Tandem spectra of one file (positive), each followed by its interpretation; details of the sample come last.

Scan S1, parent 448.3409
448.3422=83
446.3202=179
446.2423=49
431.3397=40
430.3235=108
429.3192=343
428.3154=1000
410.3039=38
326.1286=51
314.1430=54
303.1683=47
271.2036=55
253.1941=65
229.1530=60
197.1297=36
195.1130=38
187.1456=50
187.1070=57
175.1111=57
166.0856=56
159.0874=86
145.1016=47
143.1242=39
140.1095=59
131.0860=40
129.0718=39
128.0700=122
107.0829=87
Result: Tentative composition C27H46NO4+. RT 252 s.

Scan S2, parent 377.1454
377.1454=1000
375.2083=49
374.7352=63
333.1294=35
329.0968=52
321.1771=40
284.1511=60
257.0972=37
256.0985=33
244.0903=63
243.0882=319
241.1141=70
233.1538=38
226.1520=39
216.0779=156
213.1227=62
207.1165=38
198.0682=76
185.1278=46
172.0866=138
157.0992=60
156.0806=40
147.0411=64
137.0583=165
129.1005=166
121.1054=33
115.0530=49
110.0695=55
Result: [M+H]+ of C17H20N4O6; best candidate, uncertain: Riboflavin, Cc1cc2nc3c(=O)[nH]c(=O)nc-3n(CC(O)C(O)C(O)CO)c2cc1C. Likely class: Pteridines and derivatives. RT 198 s.
Ranked candidates for C17H20N4O6 [M+H]+: Riboflavin, Cc1cc2nc3c(=O)[nH]c(=O)nc-3n(CC(O)C(O)C(O)CO)c2cc1C (0.58); Cc1ccc2c(nc3c(=O)[nH]c(=O)nc-3n2CC(O)C(O)C(O)CO)c1C (0.07); Cc1cc2nc3[nH]c(=O)n(CC(O)C(O)C(O)CO)c(=O)c3nc2cc1C (0.03); other (0.32)
Assigned peaks: 115.0530: C9H7+; 137.0583: C6H7N3O+•; 156.0806: C11H10N+; 172.0866: C10H10N3+; 185.1278: C9H17N2O2+ (loss of C8H4N2O4); 213.1227: C10H17N2O3+ (loss of C7H4N2O3); 216.0779: C13H12O3+•; 233.1538: C15H21O2+ (loss of C2N4O4); 333.1294: C16H19N3O5+•; 377.1454: C17H21N4O6+ precursor

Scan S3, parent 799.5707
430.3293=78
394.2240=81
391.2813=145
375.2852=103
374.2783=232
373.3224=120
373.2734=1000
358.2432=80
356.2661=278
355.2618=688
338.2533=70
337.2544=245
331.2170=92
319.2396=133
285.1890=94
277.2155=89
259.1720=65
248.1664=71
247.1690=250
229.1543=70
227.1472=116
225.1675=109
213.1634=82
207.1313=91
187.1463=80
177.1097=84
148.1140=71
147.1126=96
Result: Tentative composition C48H79O9+. This ion alone may not settle the call. RT 268 s.
Assigned peaks: 213.1634: C16H21+; 247.1690: C16H23O2+; 277.2155: C18H29O2+; 319.2396: C24H31+; 355.2618: C24H35O2+; 373.2734: C24H37O3+; 391.2813: C24H39O4+

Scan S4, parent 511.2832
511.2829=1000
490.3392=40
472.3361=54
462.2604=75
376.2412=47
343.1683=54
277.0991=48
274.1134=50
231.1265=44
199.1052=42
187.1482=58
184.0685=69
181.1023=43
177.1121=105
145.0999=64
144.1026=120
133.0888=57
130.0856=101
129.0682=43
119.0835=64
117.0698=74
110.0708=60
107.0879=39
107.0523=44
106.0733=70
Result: C26H43N2O6S+; most likely C26H42N2O6S as [M+H]+. No structure assigned. A better scan would help confirm this. RT 271 s.
Ranked candidates for C26H42N2O6S [M+H]+: Leukotriene d4 methyl ester, CCCCCC=CCC=CC=CC=CC(SCC(N)C(=O)NCC(=O)O)C(O)CCCC(=O)OC (0.25); other (0.75)
Assigned peaks: 107.0523: C4H11OS+; 117.0698: C9H9+; 130.0856: C6H12NO2+; 145.0999: C11H13+; 187.1482: C14H19+; 274.1134: C15H18N2OS+•; 343.1683: C16H27N2O4S+ (loss of C10H16O2); 376.2412: C23H36O2S+•; 511.2829: C26H43N2O6S+ precursor

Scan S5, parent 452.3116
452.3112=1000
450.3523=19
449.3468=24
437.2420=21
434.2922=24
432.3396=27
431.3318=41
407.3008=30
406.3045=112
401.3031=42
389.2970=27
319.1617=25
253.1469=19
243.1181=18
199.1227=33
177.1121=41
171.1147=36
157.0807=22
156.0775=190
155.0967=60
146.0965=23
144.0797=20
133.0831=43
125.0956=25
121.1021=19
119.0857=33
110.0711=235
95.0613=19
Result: C24H42N3O5+; most likely C24H41N3O5 as [M+H]+. No structure assigned. RT 271 s.
Ranked candidates for C24H41N3O5 [M+H]+: O=C(O)CCCCCCCCCCCCCCCCC(=O)NC(Cc1cnc[nH]1)C(=O)O (in silico) (0.12); other (0.88)
Assigned peaks: 110.0711: C5H8N3+; 119.0857: C9H11+; 125.0956: C8H13O+; 144.0797: C10H10N+; 146.0965: C10H12N+; 199.1227: C13H15N2+; 406.3045: C23H40N3O3+ (loss of CH2O2); 452.3112: C24H42N3O5+ precursor

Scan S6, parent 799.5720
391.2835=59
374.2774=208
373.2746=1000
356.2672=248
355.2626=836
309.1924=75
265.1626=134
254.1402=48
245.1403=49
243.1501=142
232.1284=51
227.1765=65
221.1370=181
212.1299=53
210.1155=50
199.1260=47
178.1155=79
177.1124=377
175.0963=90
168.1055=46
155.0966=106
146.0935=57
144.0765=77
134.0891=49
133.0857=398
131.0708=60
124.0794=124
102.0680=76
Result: Tentative composition C48H79O9+. This ion alone may not settle the call. RT 281 s.
Assigned peaks: 131.0708: C6H11O3+; 175.0963: C8H15O4+; 265.1626: C12H25O6+; 355.2626: C24H35O2+; 373.2746: C24H37O3+; 391.2835: C24H39O4+

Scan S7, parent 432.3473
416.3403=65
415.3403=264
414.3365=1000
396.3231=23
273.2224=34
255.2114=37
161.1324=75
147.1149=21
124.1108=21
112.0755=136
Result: Tentatively CC1CNC2C(C)C3C(CC4C5CCC6CC(O)CCC6(C)C5CCC43C)OC2(O)C1 or a related isomer (C27H45NO3, [M+H]+). Likely class: Steroids and steroid derivatives. RT 279 s.
Ranked candidates for C27H45NO3 [M+H]+: CC1CNC2C(C)C3C(CC4C5CCC6CC(O)CCC6(C)C5CCC43C)OC2(O)C1 (0.35); CC1CNC2(CC1O)OC1CC3C4CCC5CC(O)CCC5(C)C4CCC3(C)C1C2C (0.06); Peimine, CC1CCC2N(C1)CC1C3CC4C(CC(O)C5CC(O)CCC54C)C3CCC1C2(C)O (0.03); other (0.56)
Assigned peaks: 112.0755: C6H10NO+; 161.1324: C12H17+; 414.3365: C27H44NO2+ (loss of H2O)

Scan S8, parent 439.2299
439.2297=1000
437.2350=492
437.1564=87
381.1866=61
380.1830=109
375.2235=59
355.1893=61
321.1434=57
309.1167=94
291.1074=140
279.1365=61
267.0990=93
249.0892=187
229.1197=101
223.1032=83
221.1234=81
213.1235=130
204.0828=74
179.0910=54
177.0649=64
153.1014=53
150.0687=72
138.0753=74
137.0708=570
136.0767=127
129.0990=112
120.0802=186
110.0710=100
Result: By mass alone: 137.0708 C7H9N2O+, 120.0802 C8H10N+. Formula: undetermined. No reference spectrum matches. RT 203 s.

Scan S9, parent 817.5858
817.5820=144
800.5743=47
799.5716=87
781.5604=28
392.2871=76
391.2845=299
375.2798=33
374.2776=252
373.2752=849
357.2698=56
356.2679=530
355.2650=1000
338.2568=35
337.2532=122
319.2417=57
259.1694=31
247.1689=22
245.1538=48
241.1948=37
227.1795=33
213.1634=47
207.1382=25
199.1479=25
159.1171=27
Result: Ion formula C48H81O10+; adduct and structure open. RT 281 s.

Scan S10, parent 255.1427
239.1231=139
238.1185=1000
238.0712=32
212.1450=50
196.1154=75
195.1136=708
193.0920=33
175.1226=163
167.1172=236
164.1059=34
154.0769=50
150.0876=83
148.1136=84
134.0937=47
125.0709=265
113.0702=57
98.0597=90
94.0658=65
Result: By mass alone: 113.0702 C5H9N2O+. Formula: undetermined. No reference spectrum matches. RT 46 s.

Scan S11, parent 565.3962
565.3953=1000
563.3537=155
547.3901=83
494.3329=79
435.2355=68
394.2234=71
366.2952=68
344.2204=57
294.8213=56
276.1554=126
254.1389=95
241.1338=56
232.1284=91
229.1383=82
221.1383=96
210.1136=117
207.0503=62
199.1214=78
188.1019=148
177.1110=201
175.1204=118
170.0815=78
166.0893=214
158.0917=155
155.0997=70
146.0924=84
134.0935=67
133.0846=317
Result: Likely Arg-CA, CC(CCC(=O)NC(CCCNC(=N)N)C(=O)O)C1CCC2C3C(O)CC4CC(O)CCC4(C)C3CC(O)C12C or a close isomer (C30H52N4O6, [M+H]+). Likely class: Steroids and steroid derivatives. A better scan would help confirm this. RT 270 s.
Ranked candidates for C30H52N4O6 [M+H]+: Arg-CA, CC(CCC(=O)NC(CCCNC(=N)N)C(=O)O)C1CCC2C3C(O)CC4CC(O)CCC4(C)C3CC(O)C12C (0.23); other (0.77)
Assigned peaks: 146.0924: C5H12N3O2+; 158.0917: C6H12N3O2+; 170.0815: C8H12NO3+; 188.1019: C7H14N3O3+; 199.1214: C13H15N2+; 207.0503: C8H7N4O3+; 210.1136: C14H14N2+•; 232.1284: C9H18N3O4+; 241.1338: C15H17N2O+; 254.1389: C13H20NO4+; 276.1554: C11H22N3O5+; 344.2204: C21H30NO3+; 366.2952: C17H40N3O5+ (loss of C13H13NO); 394.2234: C21H32NO6+ (loss of C9H21N3); 435.2355: C22H33N3O6+•; 494.3329: C27H46N2O6+•; 565.3953: C30H53N4O6+ precursor

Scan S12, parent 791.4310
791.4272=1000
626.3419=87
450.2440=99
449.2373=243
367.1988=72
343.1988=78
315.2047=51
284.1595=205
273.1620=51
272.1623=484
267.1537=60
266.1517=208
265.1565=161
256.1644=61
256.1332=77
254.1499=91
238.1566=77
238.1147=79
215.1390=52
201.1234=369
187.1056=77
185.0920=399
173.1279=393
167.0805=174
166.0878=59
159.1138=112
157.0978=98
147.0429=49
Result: Tentatively CC(NC(=O)C(NC(=O)C(N)C(C)O)C(C)C)C(=O)NC(C)C(=O)N1CCCC1C(=O)NC(CO)C(=O)NC(C(=O)NC(Cc1ccccc1)C(=O)O)C(C)C or a related isomer (C37H58N8O11, [M+H]+). Likely class: Polypeptides. RT 227 s.
Ranked candidates for C37H58N8O11 [M+H]+: CC(NC(=O)C(NC(=O)C(N)C(C)O)C(C)C)C(=O)NC(C)C(=O)N1CCCC1C(=O)NC(CO)C(=O)NC(C(=O)NC(Cc1ccccc1)C(=O)O)C(C)C (0.41); CC(C)CC(NC(=O)C(N)CO)C(=O)NC(C)C(=O)NC(C)C(=O)N1CCCC1C(=O)NC(CO)C(=O)NC(C(=O)NC(Cc1ccccc1)C(=O)O)C(C)C (in silico) (0.04); other (0.55)
Assigned peaks: 147.0429: C9H7O2+; 167.0805: C8H11N2O2+; 173.1279: C8H17N2O2+; 185.0920: C8H13N2O3+; 201.1234: C9H17N2O3+; 215.1390: C10H19N2O3+; 238.1147: C6H16N5O5+; 238.1566: C14H22O3+•; 254.1499: C12H20N3O3+; 256.1332: C16H18NO2+; 256.1644: C12H22N3O3+; 791.4272: C37H59N8O11+ precursor

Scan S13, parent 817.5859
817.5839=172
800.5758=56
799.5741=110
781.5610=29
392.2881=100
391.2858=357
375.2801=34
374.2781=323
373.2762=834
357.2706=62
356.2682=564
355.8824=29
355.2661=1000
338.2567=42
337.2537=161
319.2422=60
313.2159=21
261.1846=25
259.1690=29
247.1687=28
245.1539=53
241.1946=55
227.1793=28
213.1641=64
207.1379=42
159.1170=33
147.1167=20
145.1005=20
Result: Ion formula C48H81O10+; adduct and structure open. RT 280 s.

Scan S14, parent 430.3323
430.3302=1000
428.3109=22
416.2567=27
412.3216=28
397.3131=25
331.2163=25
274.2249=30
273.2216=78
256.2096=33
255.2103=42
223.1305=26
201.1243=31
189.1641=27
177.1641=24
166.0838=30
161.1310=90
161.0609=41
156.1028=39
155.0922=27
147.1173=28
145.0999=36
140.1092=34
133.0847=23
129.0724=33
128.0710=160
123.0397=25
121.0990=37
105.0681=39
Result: Ion formula C27H44NO3+; adduct and structure open. RT 264 s.

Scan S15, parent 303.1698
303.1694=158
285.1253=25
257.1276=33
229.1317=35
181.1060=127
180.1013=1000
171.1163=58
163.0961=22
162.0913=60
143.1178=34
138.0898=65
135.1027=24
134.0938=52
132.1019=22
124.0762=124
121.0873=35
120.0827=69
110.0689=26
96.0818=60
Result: Tentative composition C17H23N2O3+. RT 210 s.
Assigned peaks: 124.0762: C7H10NO+ (loss of C10H13NO2); 162.0913: C10H12NO+ (loss of C7H11NO2); 171.1163: C13H15+ (loss of C4H8N2O3); 180.1013: C10H14NO2+ (loss of C7H9NO); 303.1694: C17H23N2O3+ precursor

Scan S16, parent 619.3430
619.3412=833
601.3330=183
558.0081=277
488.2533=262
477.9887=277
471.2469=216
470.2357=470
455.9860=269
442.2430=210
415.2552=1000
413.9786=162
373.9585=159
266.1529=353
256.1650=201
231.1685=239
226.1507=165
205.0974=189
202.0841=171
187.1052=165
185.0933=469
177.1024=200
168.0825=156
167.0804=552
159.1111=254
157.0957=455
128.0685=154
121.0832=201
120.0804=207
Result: Tentative composition C30H47N6O8+. RT 243 s.
Assigned peaks: 120.0804: C8H10N+; 167.0804: C8H11N2O2+; 177.1024: C10H13N2O+; 185.0933: C11H11N3+•; 205.0974: C11H13N2O2+; 226.1507: C6H20N5O4+; 256.1650: C12H22N3O3+; 266.1529: C18H20NO+; 415.2552: C19H35N4O6+; 470.2357: C21H34N4O8+•; 488.2533: C29H34N3O4+ (loss of CH13N3O4); 601.3330: C30H45N6O7+ (loss of H2O); 619.3412: C30H47N6O8+ precursor

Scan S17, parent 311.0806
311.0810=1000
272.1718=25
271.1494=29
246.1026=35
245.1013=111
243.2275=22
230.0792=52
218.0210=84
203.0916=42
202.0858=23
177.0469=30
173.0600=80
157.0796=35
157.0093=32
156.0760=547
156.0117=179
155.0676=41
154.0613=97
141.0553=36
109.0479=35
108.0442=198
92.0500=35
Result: Likely Sulfadimethoxine, COc1cc(NS(=O)(=O)c2ccc(N)cc2)nc(OC)n1 (C12H14N4O4S, [M+H]+). Likely class: Benzene and substituted derivatives. RT 254 s.
Ranked candidates for C12H14N4O4S [M+H]+: Sulfadimethoxine, COc1cc(NS(=O)(=O)c2ccc(N)cc2)nc(OC)n1 (0.78); sulphamoprine, COc1cc(OC)nc(NS(=O)(=O)c2ccc(N)cc2)n1 (0.09); Sulfadoxine, COc1ncnc(NS(=O)(=O)c2ccc(N)cc2)c1OC (0.05); other (0.08)
Assigned peaks: 92.0500: C6H6N+; 108.0442: C6H6NO+; 154.0613: C6H8N3O2+ (loss of C6H7NO2S); 156.0117: C6H6NO2S+ (loss of C6H9N3O2); 156.0760: C6H10N3O2+ (loss of C6H5NO2S); 177.0469: C9H9N2S+ (loss of C3H6N2O4); 203.0916: C10H11N4O+ (loss of C2H4O3S); 245.1013: C12H13N4O2+ (loss of H2O2S); 311.0810: C12H15N4O4S+ precursor

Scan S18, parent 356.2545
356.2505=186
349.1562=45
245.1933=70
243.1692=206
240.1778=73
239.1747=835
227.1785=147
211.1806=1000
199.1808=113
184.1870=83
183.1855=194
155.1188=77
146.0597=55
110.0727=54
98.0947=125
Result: C18H34N3O4+; most likely C18H33N3O4 as [M+H]+. No structure assigned. RT 235 s.
Assigned peaks: 146.0597: C9H8NO+; 183.1855: C11H23N2+ (loss of C7H11NO4); 199.1808: C11H23N2O+ (loss of C7H11NO3); 211.1806: C12H23N2O+ (loss of C6H11NO3); 227.1785: C17H23+ (loss of CH11N3O4); 239.1747: C13H23N2O2+ (loss of C5H11NO2); 243.1692: C12H23N2O3+ (loss of C6H11NO); 356.2505: C18H34N3O4+ precursor

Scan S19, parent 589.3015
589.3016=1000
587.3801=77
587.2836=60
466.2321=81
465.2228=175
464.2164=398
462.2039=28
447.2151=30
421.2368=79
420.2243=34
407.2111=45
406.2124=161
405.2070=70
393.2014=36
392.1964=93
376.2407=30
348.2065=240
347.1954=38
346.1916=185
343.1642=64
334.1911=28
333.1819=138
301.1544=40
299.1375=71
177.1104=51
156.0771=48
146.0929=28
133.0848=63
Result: C33H41N4O6+; most likely C33H40N4O6 as [M+H]+. No structure assigned. Likely class: Tetrapyrroles and derivatives. RT 282 s.
Ranked candidates for C33H40N4O6 [M+H]+: CC=C1C(=CC2=NC(=Cc3[nH]c(CC4NC(=O)C(CC)=C4C)c(C)c3CCC(=O)O)C(CCC(=O)O)=C2C)NC(=O)C1C (in silico) (0.10); other (0.90)
Assigned peaks: 146.0929: C5H12N3O2+; 156.0771: C6H10N3O2+; 299.1375: C17H19N2O3+; 301.1544: C17H21N2O3+; 334.1911: C21H24N3O+; 343.1642: C19H23N2O4+; 346.1916: C22H24N3O+; 348.2065: C22H26N3O+; 392.1964: C23H26N3O3+ (loss of C10H15NO3); 406.2124: C24H28N3O3+ (loss of C9H13NO3); 407.2111: C28H27N2O+ (loss of C5H14N2O5); 447.2151: C28H31O5+ (loss of C5H10N4O); 462.2039: C31H28NO3+ (loss of C2H13N3O3); 464.2164: C26H30N3O5+ (loss of C7H11NO); 465.2228: C26H31N3O5+•; 466.2321: C26H32N3O5+ (loss of C7H9NO); 589.3016: C33H41N4O6+ precursor

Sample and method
Organism or sample type: Homo sapiens
Acquired on: maXis
Study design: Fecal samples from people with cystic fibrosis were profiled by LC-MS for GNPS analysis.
Run details: clinical group: cystic fibrosis; material: feces
Study: CF Fecal study
Tags: cystic fibrosis, fecal
